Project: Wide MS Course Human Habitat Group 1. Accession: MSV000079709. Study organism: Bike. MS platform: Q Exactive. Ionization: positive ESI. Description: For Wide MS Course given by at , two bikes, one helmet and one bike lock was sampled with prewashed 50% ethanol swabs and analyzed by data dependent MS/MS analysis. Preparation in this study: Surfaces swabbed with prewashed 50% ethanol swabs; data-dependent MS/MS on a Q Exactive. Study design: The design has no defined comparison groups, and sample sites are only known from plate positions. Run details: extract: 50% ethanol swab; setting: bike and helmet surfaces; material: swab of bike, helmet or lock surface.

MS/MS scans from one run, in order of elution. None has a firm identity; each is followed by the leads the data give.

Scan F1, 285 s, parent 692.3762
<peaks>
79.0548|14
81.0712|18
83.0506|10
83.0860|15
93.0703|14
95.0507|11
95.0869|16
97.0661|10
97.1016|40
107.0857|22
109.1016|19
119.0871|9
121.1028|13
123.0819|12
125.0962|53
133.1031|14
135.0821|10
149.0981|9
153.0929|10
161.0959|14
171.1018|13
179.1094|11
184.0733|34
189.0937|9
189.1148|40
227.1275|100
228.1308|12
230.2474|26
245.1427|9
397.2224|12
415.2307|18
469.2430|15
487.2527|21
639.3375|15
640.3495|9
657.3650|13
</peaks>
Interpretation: Fragments with one fitting formula: 171.1018 C9H15O3+, 109.1016 C8H13+, 107.0857 C8H11+, 97.1016 C7H13+, 93.0703 C7H9+, 83.0860 C6H11+, 79.0548 C6H7+.

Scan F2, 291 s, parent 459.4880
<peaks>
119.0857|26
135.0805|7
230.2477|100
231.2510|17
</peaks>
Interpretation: Tentative composition C28H63N2O2+. Estimated probability 0.68.
Peak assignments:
230.2477: C14H32NO+

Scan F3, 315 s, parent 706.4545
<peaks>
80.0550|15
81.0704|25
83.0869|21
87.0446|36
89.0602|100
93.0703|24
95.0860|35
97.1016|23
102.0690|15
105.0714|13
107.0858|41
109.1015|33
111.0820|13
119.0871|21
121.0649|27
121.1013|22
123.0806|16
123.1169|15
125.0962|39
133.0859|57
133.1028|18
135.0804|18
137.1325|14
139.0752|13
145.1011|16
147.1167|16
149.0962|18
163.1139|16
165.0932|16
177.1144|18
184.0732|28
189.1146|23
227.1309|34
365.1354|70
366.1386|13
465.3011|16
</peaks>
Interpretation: Fragments with one fitting formula: 149.0962 C10H13O+, 147.1167 C11H15+, 145.1011 C11H13+, 137.1325 C10H17+, 123.1169 C9H15+, 121.0649 C8H9O+, 109.1015 C8H13+, 107.0858 C8H11+, 97.1016 C7H13+, 95.0860 C7H11+, 93.0703 C7H9+, 89.0602 C4H9O2+, 87.0446 C4H7O2+, 81.0704 C6H9+.

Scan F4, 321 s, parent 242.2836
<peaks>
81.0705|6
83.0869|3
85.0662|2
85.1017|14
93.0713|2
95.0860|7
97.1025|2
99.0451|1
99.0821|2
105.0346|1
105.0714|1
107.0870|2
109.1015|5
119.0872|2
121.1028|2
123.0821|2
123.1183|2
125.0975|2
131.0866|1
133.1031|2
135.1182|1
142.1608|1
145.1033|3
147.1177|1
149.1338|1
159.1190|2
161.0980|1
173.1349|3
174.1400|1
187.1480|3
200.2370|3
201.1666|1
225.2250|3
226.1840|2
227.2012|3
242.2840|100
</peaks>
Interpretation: Tentative composition C16H36N+.

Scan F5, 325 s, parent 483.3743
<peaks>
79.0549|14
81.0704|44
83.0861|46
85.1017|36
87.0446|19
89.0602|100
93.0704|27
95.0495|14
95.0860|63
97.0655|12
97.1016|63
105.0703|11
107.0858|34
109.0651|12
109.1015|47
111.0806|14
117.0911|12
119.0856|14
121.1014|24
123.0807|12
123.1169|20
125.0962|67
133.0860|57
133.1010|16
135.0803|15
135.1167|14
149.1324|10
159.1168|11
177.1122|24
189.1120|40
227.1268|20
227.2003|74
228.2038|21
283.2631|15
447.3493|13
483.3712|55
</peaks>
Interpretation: Fragments with one fitting formula: 159.1168 C12H15+, 149.1324 C11H17+, 135.1167 C10H15+, 133.1010 C10H13+, 133.0860 C6H13O3+, 123.1169 C9H15+, 119.0856 C9H11+, 117.0911 C6H13O2+, 111.0806 C7H11O+, 109.1015 C8H13+, 109.0651 C7H9O+, 107.0858 C8H11+, 105.0703 C8H9+, 97.1016 C7H13+, 97.0655 C6H9O+, 95.0860 C7H11+, 95.0495 C6H7O+, 93.0704 C7H9+, 89.0602 C4H9O2+, 87.0446 C4H7O2+, 85.1017 C6H13+, 83.0861 C6H11+, 81.0704 C6H9+, 79.0549 C6H7+.

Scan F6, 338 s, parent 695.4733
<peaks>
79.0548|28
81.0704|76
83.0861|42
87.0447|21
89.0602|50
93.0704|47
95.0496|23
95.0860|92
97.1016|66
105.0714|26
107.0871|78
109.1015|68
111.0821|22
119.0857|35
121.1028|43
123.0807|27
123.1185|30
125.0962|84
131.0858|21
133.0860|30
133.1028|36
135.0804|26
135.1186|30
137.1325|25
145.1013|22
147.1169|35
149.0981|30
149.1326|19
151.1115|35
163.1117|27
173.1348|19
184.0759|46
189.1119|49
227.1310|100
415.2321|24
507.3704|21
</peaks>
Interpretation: Fragments with one fitting formula: 149.1326 C11H17+, 147.1169 C11H15+, 145.1013 C11H13+, 137.1325 C10H17+, 133.0860 C6H13O3+, 131.0858 C10H11+, 119.0857 C9H11+, 109.1015 C8H13+, 97.1016 C7H13+, 95.0860 C7H11+, 95.0496 C6H7O+, 93.0704 C7H9+, 89.0602 C4H9O2+, 87.0447 C4H7O2+, 83.0861 C6H11+, 81.0704 C6H9+, 79.0548 C6H7+.

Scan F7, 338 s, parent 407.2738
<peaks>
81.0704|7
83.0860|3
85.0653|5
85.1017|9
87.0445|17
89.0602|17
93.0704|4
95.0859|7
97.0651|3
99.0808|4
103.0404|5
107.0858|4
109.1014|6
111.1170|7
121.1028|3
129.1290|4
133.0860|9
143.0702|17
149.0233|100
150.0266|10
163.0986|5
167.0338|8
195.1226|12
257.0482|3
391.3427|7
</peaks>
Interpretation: Fragments with one fitting formula: 133.0860 C6H13O3+, 111.1170 C8H15+, 109.1014 C8H13+, 95.0859 C7H11+, 89.0602 C4H9O2+, 87.0445 C4H7O2+, 85.1017 C6H13+, 81.0704 C6H9+.

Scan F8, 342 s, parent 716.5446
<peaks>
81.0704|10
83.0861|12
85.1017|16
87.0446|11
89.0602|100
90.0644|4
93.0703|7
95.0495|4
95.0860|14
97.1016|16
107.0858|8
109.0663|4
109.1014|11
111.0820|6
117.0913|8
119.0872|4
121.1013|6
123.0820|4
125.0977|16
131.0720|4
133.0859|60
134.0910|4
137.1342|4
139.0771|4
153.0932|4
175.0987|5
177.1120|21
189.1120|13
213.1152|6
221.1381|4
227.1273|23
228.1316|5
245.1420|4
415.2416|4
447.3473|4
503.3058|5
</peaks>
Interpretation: Fragments with one fitting formula: 117.0913 C6H13O2+, 109.1014 C8H13+, 107.0858 C8H11+, 97.1016 C7H13+, 95.0860 C7H11+, 93.0703 C7H9+, 89.0602 C4H9O2+, 87.0446 C4H7O2+, 85.1017 C6H13+, 83.0861 C6H11+, 81.0704 C6H9+.

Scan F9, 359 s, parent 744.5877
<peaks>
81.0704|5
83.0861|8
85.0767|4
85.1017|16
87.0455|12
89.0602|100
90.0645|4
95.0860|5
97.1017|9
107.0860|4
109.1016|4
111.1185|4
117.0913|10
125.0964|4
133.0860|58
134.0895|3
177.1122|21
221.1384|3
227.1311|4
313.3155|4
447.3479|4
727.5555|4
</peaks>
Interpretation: [M+NH4]+ of C38H78O12; a weak lead is CCCCCCCCCCCCCCCCOCCOCCOCCOCCOCCOCCOCCOCCOCCOCCOCCO or something close to it. Class: Organooxygen compounds. Estimated probability 0.61.
Peak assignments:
81.0704: C6H9+
83.0861: C6H11+
85.1017: C6H13+
89.0602: C4H9O2+
95.0860: C7H11+
97.1017: C7H13+
117.0913: C6H13O2+
133.0860: C6H13O3+
177.1122: C8H17O4+
Candidates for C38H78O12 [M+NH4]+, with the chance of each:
CCCCCCCCCCCCCCCCOCCOCCOCCOCCOCCOCCOCCOCCOCCOCCOCCO 0.61
not listed 0.39

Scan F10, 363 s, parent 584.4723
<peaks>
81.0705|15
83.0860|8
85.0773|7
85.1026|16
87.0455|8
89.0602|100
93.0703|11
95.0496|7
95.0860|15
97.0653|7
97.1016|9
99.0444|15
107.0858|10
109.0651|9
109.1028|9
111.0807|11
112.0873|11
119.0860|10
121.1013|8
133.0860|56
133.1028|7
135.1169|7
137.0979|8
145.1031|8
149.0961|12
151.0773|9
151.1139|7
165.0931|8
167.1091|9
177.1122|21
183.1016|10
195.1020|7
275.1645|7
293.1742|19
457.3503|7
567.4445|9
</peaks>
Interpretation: Ion C30H66NO9+, likely [M+NH4]+ of C30H62O9; structure open. Estimated probability 0.75.
Peak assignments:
81.0705: C6H9+
83.0860: C6H11+
89.0602: C4H9O2+
93.0703: C7H9+
95.0496: C6H7O+
95.0860: C7H11+
97.0653: C6H9O+
97.1016: C7H13+
99.0444: C5H7O2+
107.0858: C8H11+
109.0651: C7H9O+
111.0807: C7H11O+
119.0860: C9H11+
133.0860: C6H13O3+
135.1169: C10H15+
149.0961: C10H13O+
177.1122: C8H17O4+
183.1016: C10H15O3+
195.1020: C11H15O3+
275.1645: C17H23O3+
293.1742: C17H25O4+
567.4445: C30H63O9+
Candidates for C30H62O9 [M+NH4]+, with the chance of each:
CCCCCCCCCCCCCCOCCOCCOCCOCCOCCOCCOCCOCCO 0.44
CCCCCCCCOCCOCCOCCOCCOCCOCCOCCOCCOCCCCCC 0.04
not listed 0.52

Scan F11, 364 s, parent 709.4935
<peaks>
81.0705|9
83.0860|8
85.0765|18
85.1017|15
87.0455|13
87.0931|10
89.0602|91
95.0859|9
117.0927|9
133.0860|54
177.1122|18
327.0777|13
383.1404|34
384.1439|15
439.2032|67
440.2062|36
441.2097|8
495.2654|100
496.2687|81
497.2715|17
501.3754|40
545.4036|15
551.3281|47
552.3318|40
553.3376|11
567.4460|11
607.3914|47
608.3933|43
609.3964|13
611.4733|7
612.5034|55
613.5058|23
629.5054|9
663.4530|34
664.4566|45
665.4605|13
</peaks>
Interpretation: Mass differences fit C2H6O to 663.4530. Fragments with one fitting formula: 133.0860 C6H13O3+, 95.0859 C7H11+, 89.0602 C4H9O2+, 85.1017 C6H13+, 85.0765 C4H9N2+, 83.0860 C6H11+, 81.0705 C6H9+.

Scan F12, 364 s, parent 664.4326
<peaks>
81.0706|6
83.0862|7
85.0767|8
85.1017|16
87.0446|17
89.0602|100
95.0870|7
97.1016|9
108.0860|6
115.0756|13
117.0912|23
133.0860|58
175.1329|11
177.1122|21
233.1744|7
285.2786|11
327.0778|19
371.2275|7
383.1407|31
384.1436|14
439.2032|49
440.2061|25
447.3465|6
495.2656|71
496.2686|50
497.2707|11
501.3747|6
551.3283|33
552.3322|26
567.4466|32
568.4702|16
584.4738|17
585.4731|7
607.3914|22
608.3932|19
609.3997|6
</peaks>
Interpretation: Ion C30H66NO12S+, likely [M+NH4]+ of C30H62O12S; structure open.

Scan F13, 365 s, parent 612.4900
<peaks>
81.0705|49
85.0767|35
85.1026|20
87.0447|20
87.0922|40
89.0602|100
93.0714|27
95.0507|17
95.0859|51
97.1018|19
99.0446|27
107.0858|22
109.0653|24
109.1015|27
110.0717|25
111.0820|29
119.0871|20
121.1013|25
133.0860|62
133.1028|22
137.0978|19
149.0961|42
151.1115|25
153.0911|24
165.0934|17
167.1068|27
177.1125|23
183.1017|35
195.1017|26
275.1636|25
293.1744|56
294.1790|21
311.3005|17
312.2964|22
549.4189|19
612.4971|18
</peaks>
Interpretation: Fragments with one fitting formula: 149.0961 C10H13O+, 133.0860 C6H13O3+, 109.1015 C8H13+, 109.0653 C7H9O+, 107.0858 C8H11+, 99.0446 C5H7O2+, 97.1018 C7H13+, 95.0859 C7H11+, 89.0602 C4H9O2+, 87.0922 C4H11N2+, 87.0447 C4H7O2+, 85.0767 C4H9N2+, 81.0705 C6H9+.

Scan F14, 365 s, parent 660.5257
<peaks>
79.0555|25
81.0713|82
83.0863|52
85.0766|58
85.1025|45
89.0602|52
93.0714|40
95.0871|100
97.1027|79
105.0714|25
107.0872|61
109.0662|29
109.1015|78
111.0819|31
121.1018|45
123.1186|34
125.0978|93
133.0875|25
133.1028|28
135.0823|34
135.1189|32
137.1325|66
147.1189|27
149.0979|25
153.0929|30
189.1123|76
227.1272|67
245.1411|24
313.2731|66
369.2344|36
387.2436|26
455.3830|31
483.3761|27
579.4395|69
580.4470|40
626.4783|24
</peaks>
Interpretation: Fragments with one fitting formula: 137.1325 C10H17+, 109.1015 C8H13+, 89.0602 C4H9O2+, 85.0766 C4H9N2+, 83.0863 C6H11+.

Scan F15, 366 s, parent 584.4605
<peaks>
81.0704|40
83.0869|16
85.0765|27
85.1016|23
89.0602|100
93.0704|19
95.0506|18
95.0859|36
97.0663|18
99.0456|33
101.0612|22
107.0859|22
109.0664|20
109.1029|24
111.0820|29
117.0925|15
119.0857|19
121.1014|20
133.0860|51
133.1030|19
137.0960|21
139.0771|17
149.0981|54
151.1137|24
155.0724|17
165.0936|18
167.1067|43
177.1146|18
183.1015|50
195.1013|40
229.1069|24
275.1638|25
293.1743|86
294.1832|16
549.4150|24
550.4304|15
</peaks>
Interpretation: Fragments with one fitting formula: 133.0860 C6H13O3+, 119.0857 C9H11+, 107.0859 C8H11+, 95.0859 C7H11+, 93.0704 C7H9+, 89.0602 C4H9O2+, 85.1016 C6H13+, 85.0765 C4H9N2+, 81.0704 C6H9+.

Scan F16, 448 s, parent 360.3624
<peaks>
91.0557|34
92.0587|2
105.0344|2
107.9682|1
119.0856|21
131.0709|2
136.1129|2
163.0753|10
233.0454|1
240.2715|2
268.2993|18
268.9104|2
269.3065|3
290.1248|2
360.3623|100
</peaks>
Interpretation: Ion formula C25H46N+; adduct and structure open. A better scan would help confirm this.

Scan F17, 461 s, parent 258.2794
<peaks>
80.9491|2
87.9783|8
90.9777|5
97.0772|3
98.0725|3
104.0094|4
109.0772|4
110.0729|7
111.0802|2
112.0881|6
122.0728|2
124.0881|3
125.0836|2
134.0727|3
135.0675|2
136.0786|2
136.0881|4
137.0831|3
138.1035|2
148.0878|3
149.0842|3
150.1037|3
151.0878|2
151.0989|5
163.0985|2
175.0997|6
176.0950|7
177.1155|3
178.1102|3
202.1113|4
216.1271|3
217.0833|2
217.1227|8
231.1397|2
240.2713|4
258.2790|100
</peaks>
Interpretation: Reads as inorganic or metal-containing ion. A better scan would help confirm this. Estimated probability 0.78.
